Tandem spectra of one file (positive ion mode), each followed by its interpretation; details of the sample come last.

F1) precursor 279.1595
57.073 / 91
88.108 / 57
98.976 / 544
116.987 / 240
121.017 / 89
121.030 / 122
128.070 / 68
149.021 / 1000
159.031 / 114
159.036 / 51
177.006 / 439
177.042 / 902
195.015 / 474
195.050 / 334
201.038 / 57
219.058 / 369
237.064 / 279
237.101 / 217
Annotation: Ion formula C16H23O4+; adduct and structure open. Much of the strong signal is not assigned to this ion. Observed at 9.7 min.

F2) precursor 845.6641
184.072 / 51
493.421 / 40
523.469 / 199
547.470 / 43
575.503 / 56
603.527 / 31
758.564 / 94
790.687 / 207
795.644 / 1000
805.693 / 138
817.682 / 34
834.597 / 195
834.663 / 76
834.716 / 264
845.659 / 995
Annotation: Best ion formula, uncertain: C53H90NaO6+. Observed at 9.7 min.
Annotated peaks: m/z 493.421 C29H58NaO4+; m/z 523.469 C31H64NaO4+; m/z 795.644 C49H88NaO6+ loss of C4H2; m/z 845.659 C53H90NaO6+ (precursor)

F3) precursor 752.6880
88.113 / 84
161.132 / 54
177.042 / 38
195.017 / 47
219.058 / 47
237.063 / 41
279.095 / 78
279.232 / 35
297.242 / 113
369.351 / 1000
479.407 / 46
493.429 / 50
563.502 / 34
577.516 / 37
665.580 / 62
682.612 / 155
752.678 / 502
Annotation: Small ions: 161.132 C12H17+, 88.113 C5H14N+. Observed at 9.7 min.

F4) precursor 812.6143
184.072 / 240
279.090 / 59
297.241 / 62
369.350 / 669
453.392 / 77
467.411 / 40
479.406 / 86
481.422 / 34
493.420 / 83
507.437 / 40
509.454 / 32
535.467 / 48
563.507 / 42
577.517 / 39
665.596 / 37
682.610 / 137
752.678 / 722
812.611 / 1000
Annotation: Best ion formula, uncertain: C46H87NO8P+. A better scan would help confirm this. Observed at 9.7 min.

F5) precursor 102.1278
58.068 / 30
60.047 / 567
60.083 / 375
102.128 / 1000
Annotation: Best ion formula, uncertain: C6H16N+. Observed at 9.7 min.

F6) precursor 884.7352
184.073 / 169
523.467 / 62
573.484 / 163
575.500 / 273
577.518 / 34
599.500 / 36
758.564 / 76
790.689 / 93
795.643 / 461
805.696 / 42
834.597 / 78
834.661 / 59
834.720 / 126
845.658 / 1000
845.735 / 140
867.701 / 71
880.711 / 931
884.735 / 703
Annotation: Ion formula C55H98NO7+; adduct and structure open. A better scan would help confirm this. Much of the strong signal is not assigned to this ion. Observed at 9.7 min.

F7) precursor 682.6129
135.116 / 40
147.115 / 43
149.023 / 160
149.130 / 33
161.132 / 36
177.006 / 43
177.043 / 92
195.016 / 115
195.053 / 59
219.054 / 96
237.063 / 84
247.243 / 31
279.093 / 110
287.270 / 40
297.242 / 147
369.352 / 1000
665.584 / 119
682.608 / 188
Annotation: Likely the lipid CE 18:2;O (C45H76O3, [M+NH4]+). A better scan would help confirm this. (p = 0.85). Observed at 9.7 min.
Annotated peaks: m/z 135.116 C10H15+; m/z 149.023 C8H5O3+; m/z 297.242 C18H33O3+; m/z 369.352 C27H45+; m/z 665.584 C45H77O3+ loss of NH3; m/z 682.608 C45H80NO3+ (precursor)

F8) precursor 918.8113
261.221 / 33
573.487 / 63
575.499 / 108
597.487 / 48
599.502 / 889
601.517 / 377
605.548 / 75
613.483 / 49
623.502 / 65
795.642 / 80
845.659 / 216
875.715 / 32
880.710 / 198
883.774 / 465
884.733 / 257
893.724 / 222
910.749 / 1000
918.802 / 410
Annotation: Best ion formula, uncertain: C57H108NO7+. Much of the strong signal is not assigned to this ion. Observed at 9.7 min.

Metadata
Species: Homo sapiens
Run details: material: plasma
Title: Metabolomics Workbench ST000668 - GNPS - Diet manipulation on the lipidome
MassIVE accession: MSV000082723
